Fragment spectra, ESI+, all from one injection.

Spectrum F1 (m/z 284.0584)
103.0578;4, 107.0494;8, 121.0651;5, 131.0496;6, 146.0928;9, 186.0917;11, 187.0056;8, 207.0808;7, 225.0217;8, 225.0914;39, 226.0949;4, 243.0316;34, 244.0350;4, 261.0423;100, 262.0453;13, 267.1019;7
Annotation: Small ions: 107.0494 C7H7O+.

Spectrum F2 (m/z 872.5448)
87.0443;22 [C4H7O2+], 89.0599;100 [C4H9O2+ (*CCOCCO)], 90.0633;3, 117.0914;4, 131.0707;6 [C6H11O3+], 133.0864;52 [C6H13O3+ (*CCOCCOCCO)], 175.0969;3, 177.1126;8 [C8H17O4+ (*CCOCCOCCOCCO)], 180.1025;4
Annotation: [M+NH4]+ of C38H78O20, probably OCCOCCOCCOCCOCCOCCOCCOCCOCCOCCOCCOCCOCCOCCOCCOCCOCCOCCOCCO.
Chance of each structure for C38H78O20 [M+NH4]+: OCCOCCOCCOCCOCCOCCOCCOCCOCCOCCOCCOCCOCCOCCOCCOCCOCCOCCOCCO (0.73); other (0.27)

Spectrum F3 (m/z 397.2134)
55.0548;5 [C4H7+], 83.0858;6 [C6H11+], 126.0918;12 [C7H12NO+], 272.1285;100 [C16H18NO3+], 273.1329;17, 397.2145;8 [precursor]
Annotation: Best ion formula, uncertain: C23H29N2O4+.

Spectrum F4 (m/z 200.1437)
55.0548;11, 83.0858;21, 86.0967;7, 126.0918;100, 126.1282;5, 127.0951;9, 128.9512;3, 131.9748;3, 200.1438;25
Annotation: Small ions: 55.0548 C4H7+.

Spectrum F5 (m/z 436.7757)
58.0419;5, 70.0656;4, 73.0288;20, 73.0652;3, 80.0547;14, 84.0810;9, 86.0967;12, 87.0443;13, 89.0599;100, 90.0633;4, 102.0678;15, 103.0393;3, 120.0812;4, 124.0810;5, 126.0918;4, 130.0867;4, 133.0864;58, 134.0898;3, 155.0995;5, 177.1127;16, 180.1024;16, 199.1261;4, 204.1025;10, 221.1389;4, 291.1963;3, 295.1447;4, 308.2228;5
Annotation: Small ions: 133.0864 C6H13O3+, 89.0599 C4H9O2+, 87.0443 C4H7O2+, 86.0967 C5H12N+, 84.0810 C5H10N+, 73.0288 C3H5O2+. Often a marker: 133.0864 (polyethylene glycol unit), 89.0599 (polyethylene glycol unit); isomers are possible.

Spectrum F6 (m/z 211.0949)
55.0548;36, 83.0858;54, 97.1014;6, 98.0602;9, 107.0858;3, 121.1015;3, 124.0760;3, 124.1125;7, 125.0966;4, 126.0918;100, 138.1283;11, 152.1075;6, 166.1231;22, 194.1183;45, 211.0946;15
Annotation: Best ion formula, uncertain: C9H16NaO4+. Some main peaks are unassigned, so the spectrum may be mixed.

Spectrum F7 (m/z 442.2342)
70.0655;10 [C4H8N+], 72.0811;14 [C4H10N+], 84.0810;11 [C5H10N+], 86.0966;34 [C5H12N+], 89.0599;8, 107.0491;4 [C7H7O+], 120.0811;66 [C8H10N+], 121.0651;4 [C8H9O+], 121.0846;4, 124.0762;4 [C7H10NO+], 130.1231;6 [C7H16NO+], 136.0762;100 [C8H10NO+], 137.0796;9, 148.0740;5, 150.0553;9 [C8H8NO2+], 152.0709;7 [C8H10NO2+], 162.0915;3, 166.0865;12 [C9H12NO2+], 168.1021;4, 180.1024;18 [C10H14NO2+], 196.0977;7 [C10H14NO3+], 202.0844;15, 206.1180;13 [C12H16NO2+], 218.0789;8, 226.1081;5 [C11H16NO4+], 249.1601;15 [C14H21N2O2+], 283.1444;28 [C17H19N2O2+], 284.1477;5, 295.1659;3, 299.1393;16 [C17H19N2O3+], 303.1706;3, 311.1389;5 [C18H19N2O3+], 317.1497;34 [C17H21N2O4+], 318.1547;4, 327.1677;7
Annotation: C24H32N3O5+; most likely C24H31N3O5 as [M+H]+. No structure assigned.
Chance of each structure for C24H31N3O5 [M+H]+: Tyr-Phe-Leu, CC(C)CC(NC(=O)C(Cc1ccccc1)NC(=O)C(N)Cc1ccc(O)cc1)C(=O)O (0.08); Phe-Tyr-Leu, CC(C)CC(NC(=O)C(Cc1ccc(O)cc1)NC(=O)C(N)Cc1ccccc1)C(=O)O (0.04); other (0.88)

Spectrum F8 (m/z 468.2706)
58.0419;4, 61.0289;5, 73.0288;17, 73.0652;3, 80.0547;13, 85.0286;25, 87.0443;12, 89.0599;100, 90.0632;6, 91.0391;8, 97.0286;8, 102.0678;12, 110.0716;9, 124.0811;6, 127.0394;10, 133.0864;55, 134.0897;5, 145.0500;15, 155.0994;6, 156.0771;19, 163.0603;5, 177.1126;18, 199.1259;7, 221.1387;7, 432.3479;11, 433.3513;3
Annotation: Small ions: 156.0771 C6H10N3O2+, 145.0500 C6H9O4+, 133.0864 C6H13O3+, 127.0394 C6H7O3+, 110.0716 C5H8N3+, 97.0286 C5H5O2+, 91.0391 C3H7O3+, 89.0599 C4H9O2+, 87.0443 C4H7O2+, 85.0286 C4H5O2+, 73.0288 C3H5O2+. Often a marker: 133.0864 (polyethylene glycol unit), 89.0599 (polyethylene glycol unit); isomers are possible. Candidate ion formulas, none certain: C23H38N3O7+, score 0.09.

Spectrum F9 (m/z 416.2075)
73.0288;16 [C3H5O2+], 107.0494;17 [C7H7O+], 121.0287;13 [C7H5O2+], 165.0550;100 [C9H9O3+], 166.0583;10, 207.0657;50 [C11H11O4+], 208.0691;6, 211.0759;7 [C14H11O2+], 239.0706;5 [C15H11O3+], 251.0917;49 [C13H15O5+], 252.0951;8, 271.0968;5 [C16H15O4+], 357.1337;75 [C20H21O6+ (loss of C3H9N)], 358.1371;19, 416.2072;16 [precursor]
Annotation: Best ion formula, uncertain: C23H30NO6+.

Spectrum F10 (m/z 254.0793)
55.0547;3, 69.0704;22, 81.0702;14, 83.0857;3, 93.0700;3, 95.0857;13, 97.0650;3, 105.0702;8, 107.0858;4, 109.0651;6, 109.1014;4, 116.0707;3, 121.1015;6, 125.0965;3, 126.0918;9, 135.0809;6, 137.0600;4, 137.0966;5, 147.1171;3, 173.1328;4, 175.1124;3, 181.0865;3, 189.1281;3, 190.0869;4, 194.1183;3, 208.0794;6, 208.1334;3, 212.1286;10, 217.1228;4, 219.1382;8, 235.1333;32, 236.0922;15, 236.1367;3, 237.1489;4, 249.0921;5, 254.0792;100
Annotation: Ion formula C13H13NNaO3+; adduct and structure open. This ion alone may not settle the call.

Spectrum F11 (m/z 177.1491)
55.9350;8, 59.0498;100 [C3H7O+], 88.0217;15, 88.9687;7, 115.9796;6, 118.0866;10, 128.9513;23, 131.9748;14, 135.9461;10, 146.9621;8
Annotation: Best ion formula, uncertain: C9H21O3+.

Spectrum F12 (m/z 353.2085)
55.0549;7 [C4H7+], 83.0858;6 [C6H11+], 84.0811;5 [C5H10N+], 85.0650;6 [C5H9O+], 86.0967;4, 95.0857;9 [C7H11+], 97.0650;4, 110.0604;12 [C6H8NO+], 110.0968;4, 112.0760;4 [C6H10NO+], 120.0813;6 [C8H10N+], 124.0763;5 [C7H10NO+], 126.0919;18 [C7H12NO+], 127.1123;5 [C8H15O+], 130.0657;3, 134.0970;7 [C9H12N+], 136.0763;6 [C8H10NO+], 138.0919;34 [C8H12NO+], 140.1076;14 [C8H14NO+], 152.0711;3, 159.0920;6 [C10H11N2+], 164.0710;11 [C9H10NO2+], 166.0867;10 [C9H12NO2+], 170.1180;100 [C9H16NO2+], 171.1216;8, 180.0661;5 [C9H10NO3+], 180.1026;5 [C10H14NO2+], 182.0818;6 [C9H12NO3+], 184.0975;16 [C9H14NO3+], 196.0977;57 [C10H14NO3+], 197.1011;6, 210.1132;11 [C11H16NO3+], 211.0972;8 [C11H15O4+], 291.1711;5 [C16H23N2O3+ (loss of C2H6O2)], 335.1976;10 [C18H27N2O4+ (loss of H2O)], 353.2087;25 [precursor]
Annotation: C18H29N2O5+; most likely C18H28N2O5 as [M+H]+. No structure assigned.

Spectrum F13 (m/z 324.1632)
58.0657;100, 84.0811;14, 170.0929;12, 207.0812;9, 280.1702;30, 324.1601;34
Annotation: Small ions: 170.0929 C7H12N3O2+, 84.0811 C5H10N+, 58.0657 C3H8N+. Candidate ion formulas, none certain: C17H26NO3S+, score 0.36.

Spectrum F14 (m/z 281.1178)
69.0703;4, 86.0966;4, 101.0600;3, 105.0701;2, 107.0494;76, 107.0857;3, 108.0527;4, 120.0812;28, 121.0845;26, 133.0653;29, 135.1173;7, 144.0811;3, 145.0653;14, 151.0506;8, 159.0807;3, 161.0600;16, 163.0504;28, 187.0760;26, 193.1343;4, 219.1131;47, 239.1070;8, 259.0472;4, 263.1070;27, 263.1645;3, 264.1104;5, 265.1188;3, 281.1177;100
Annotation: Losses from the precursor: H2O to 263.1070, C2H2O to 239.1070. Small ions: 120.0812 C8H10N+, 107.0494 C7H7O+, 86.0966 C5H12N+, 69.0703 C5H9+. Often a marker: 120.0812 (phenylalanine immonium); isomers are possible.

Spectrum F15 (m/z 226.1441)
55.0548;8 [C4H7+], 69.0703;6 [C5H9+], 81.0702;3, 90.9768;4, 93.0701;4, 95.0493;6 [C6H7O+], 97.0650;4, 97.1014;8 [C7H13+], 98.0603;7 [C5H8NO+], 107.0858;6 [C8H11+], 111.0807;7 [C7H11O+], 121.1016;9 [C9H13+], 124.0761;3, 124.1125;12 [C8H14N+], 126.0554;4, 126.0918;3, 138.1283;15 [C9H16N+ (loss of C3H4O3)], 145.1017;3, 152.1074;12 [C9H14NO+ (loss of C3H6O2)], 163.1120;11 [C11H15O+ (loss of CH5NO2)], 165.1278;4 [C11H17O+ (loss of CH3NO2)], 166.1230;20 [C10H16NO+ (loss of C2H4O2)], 180.0215;69, 181.0249;7, 181.1227;6 [C11H17O2+ (loss of CH3NO)], 182.0186;18, 182.1183;6 [C10H16NO2+ (loss of C2H4O)], 185.0715;8, 191.1072;5 [C12H15O2+ (loss of H2O + NH3)], 194.1183;100 [C11H16NO2+ (loss of CH4O)], 195.1217;13, 208.0165;6, 208.1338;5 [C12H18NO2+ (loss of H2O)], 209.1178;5 [C12H17O3+ (loss of NH3)], 213.0664;5, 226.1435;4 [precursor]
Annotation: C12H20NO3+; most likely C12H19NO3 as [M+H]+. No structure assigned.
